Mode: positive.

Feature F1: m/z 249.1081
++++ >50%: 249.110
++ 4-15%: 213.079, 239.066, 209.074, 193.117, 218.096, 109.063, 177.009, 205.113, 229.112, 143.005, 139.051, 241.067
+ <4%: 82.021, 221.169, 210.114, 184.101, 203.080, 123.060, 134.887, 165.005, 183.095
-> Tentative composition C12H18NaO4+. Another ion of the same compound would help confirm this. tR 227 s.

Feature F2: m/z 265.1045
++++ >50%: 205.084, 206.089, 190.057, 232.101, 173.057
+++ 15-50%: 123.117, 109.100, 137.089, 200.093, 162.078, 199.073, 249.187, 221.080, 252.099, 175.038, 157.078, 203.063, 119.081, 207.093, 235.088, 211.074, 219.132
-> Ion formula C14H17O5+; adduct and structure open. A better scan would help confirm this. Some main peaks are unassigned, so the spectrum may be mixed. tR 223 s.

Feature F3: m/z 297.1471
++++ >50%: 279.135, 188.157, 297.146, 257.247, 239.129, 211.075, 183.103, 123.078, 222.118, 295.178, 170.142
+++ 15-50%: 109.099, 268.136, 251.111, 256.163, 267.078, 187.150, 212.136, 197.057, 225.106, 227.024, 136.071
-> Tentative composition C19H21O3+. A better scan would help confirm this. Some main peaks are unassigned, so the spectrum may be mixed. tR 203 s.

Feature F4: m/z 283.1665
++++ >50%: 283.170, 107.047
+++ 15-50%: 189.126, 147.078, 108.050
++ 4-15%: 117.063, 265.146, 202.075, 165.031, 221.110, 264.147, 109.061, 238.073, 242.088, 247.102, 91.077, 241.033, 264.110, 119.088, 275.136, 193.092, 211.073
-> Tentative composition C19H23O2+. A better scan would help confirm this. Some main peaks are unassigned, so the spectrum may be mixed. tR 220 s.

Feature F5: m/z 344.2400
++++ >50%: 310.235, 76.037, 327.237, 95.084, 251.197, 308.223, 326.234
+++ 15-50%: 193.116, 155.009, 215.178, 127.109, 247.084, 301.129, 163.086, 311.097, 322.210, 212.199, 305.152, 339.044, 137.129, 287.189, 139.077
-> Tentative composition C18H34NO5+. A better scan would help confirm this. Some main peaks are unassigned, so the spectrum may be mixed. tR 235 s.

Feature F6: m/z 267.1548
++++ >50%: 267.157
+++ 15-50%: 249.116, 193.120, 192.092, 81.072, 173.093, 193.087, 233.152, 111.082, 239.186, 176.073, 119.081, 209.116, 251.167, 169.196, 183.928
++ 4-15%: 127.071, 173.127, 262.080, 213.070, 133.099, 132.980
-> Tentative composition C15H23O4+. A better scan would help confirm this. Some main peaks are unassigned, so the spectrum may be mixed. tR 212 s.

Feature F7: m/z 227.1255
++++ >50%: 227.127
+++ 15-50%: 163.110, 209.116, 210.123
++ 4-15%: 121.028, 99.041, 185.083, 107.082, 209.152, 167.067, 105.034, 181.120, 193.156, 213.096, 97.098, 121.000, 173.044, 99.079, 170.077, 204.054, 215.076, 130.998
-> Tentative composition C12H19O4+. A better scan would help confirm this. tR 226 s.

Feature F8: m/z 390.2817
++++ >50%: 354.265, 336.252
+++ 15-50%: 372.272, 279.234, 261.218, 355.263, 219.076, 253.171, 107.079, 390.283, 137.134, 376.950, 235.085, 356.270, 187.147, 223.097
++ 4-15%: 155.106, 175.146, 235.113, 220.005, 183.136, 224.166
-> Likely formula C20H39NO6 ([M+H]+, ion C20H40NO6+). A better scan would help confirm this. tR 233 s.
Structure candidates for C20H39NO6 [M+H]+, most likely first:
O=C(O)CNC(=O)CCCCCCCC(O)C(O)CCCCCCCCO (in silico), p=11%
none of these, p=89%
Assigned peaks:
137.134 C10H17+
155.106 C9H15O2+
175.146 C13H19+
183.136 C11H19O2+
187.147 C14H19+
261.218 C18H29O+
279.234 C18H31O2+
336.252 C20H34NO3+
354.265 C20H36NO4+
372.272 C20H38NO5+
390.283 precursor

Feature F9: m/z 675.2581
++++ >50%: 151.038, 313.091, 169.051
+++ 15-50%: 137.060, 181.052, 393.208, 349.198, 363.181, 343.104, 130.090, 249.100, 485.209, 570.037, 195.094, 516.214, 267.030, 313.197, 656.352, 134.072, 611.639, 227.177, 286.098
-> Tentatively COc1cc(CC(CO)C(CO)Cc2ccc(OC3OC(COC(=O)c4ccc(O)c(OC)c4)C(O)C(O)C3O)c(OC)c2)ccc1O or a related isomer (C34H42O14, [M+H]+). A better scan would help confirm this. tR 216 s.
Structure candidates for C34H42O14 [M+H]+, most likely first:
COc1cc(CC(CO)C(CO)Cc2ccc(OC3OC(COC(=O)c4ccc(O)c(OC)c4)C(O)C(O)C3O)c(OC)c2)ccc1O, p=36%
none of these, p=64%
Assigned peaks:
137.060 C8H9O2+
151.038 C8H7O3+
227.177 C17H23+
249.100 C10H17O7+
313.091 C14H17O8+
313.197 C24H25+
343.104 C15H19O9+
363.181 C20H27O6+

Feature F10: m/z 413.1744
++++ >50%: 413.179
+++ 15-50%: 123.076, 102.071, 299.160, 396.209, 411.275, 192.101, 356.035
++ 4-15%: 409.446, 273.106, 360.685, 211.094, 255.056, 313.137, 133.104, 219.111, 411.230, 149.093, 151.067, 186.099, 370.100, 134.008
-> Ion formula C18H30NaO9+; adduct and structure open. Another ion of the same compound would help confirm this. tR 226 s.

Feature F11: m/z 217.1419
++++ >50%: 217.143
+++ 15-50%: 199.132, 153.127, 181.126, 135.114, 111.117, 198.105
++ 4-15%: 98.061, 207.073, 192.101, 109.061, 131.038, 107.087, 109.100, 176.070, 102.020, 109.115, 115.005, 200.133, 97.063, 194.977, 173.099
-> Tentative composition C11H21O4+. tR 239 s.

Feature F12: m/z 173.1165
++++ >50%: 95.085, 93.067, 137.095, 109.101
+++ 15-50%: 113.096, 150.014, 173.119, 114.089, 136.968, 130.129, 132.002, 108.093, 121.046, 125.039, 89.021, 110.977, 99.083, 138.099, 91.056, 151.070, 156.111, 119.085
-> Tentative composition C9H17O3+. Some main peaks are unassigned, so the spectrum may be mixed. tR 221 s.

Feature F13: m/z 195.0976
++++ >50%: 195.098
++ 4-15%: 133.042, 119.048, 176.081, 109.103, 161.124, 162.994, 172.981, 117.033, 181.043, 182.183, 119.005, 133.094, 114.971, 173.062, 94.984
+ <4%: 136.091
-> Tentative composition C9H16NaO3+. Another ion of the same compound would help confirm this. tR 228 s.

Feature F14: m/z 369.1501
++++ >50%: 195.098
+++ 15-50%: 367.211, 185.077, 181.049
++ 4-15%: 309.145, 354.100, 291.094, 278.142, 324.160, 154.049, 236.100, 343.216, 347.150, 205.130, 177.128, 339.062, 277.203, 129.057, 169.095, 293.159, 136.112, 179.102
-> Ion formula C16H26NaO8+; adduct and structure open. Another ion of the same compound would help confirm this. tR 230 s.

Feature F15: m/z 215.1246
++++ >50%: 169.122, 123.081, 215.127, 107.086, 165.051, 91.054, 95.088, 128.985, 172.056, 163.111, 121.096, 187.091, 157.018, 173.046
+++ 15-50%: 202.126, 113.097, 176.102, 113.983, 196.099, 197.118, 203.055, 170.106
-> Tentative composition C11H19O4+. A better scan would help confirm this. Some main peaks are unassigned, so the spectrum may be mixed. tR 232 s.

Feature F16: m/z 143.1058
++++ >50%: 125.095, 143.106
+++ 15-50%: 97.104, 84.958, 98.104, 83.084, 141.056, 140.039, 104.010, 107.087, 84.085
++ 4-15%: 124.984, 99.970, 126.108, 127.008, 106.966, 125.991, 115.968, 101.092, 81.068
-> Ion formula C8H15O2+; adduct and structure open. tR 205 s.

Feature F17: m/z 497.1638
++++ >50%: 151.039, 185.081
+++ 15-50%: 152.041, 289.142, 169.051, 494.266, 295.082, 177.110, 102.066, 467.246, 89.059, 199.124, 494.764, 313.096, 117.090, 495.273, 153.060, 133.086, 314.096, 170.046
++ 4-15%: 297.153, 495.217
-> Tentative composition C23H29O12+. tR 202 s.

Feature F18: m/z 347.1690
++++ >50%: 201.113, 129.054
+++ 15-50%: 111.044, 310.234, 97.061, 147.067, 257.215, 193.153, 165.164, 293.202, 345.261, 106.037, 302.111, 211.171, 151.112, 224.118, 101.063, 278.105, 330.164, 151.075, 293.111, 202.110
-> Ion formula C16H27O8+; adduct and structure open. A better scan would help confirm this. Some main peaks are unassigned, so the spectrum may be mixed. tR 228 s.

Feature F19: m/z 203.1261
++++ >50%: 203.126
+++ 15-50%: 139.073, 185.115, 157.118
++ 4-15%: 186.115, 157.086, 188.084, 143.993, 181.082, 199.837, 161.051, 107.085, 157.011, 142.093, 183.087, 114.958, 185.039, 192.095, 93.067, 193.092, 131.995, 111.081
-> Tentative composition C10H19O4+. A better scan would help confirm this. tR 236 s.

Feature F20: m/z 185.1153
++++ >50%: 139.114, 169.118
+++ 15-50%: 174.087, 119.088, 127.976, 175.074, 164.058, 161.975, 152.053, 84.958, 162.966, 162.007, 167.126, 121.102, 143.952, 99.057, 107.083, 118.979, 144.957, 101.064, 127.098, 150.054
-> Tentative composition C10H17O3+. A better scan would help confirm this. Some main peaks are unassigned, so the spectrum may be mixed. tR 218 s.

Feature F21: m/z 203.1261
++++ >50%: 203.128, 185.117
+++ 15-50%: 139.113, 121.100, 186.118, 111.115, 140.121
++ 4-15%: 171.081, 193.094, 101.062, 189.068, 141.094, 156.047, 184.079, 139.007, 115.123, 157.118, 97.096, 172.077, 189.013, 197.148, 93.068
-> Tentative composition C10H19O4+. tR 216 s.

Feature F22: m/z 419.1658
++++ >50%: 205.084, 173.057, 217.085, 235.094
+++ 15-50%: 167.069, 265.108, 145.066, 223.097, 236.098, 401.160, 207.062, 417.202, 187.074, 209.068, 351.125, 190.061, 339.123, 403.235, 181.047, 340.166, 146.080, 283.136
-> [M+H]+ of C22H26O8; best candidate, uncertain: syringaresinol, COc1cc(C2OCC3C(c4cc(OC)c(O)c(OC)c4)OCC23)cc(OC)c1O. tR 223 s.
Structure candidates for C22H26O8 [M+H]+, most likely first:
syringaresinol, COc1cc(C2OCC3C(c4cc(OC)c(O)c(OC)c4)OCC23)cc(OC)c1O, p=58%
COc1cc(CC2COC(c3ccc(O)c(OC)c3)C2(O)COC(C)=O)ccc1O, p=7%
none of these, p=35%
Assigned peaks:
145.066 C10H9O+
167.069 C9H11O3+
187.074 C12H11O2+
205.084 C12H13O3+
217.085 C13H13O3+
223.097 C12H15O4+
235.094 C13H15O4+
265.108 C14H17O5+
339.123 C20H19O5+
351.125 C21H19O5+
401.160 C22H25O7+

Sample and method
Source: Homo sapiens
Mass spectrometer: maXis
Sample: time: 4 months after first collection (Time2); material: hand skin swab; extract: ethanol-water (1:1); method: maXis Impact, ESI positive
Project: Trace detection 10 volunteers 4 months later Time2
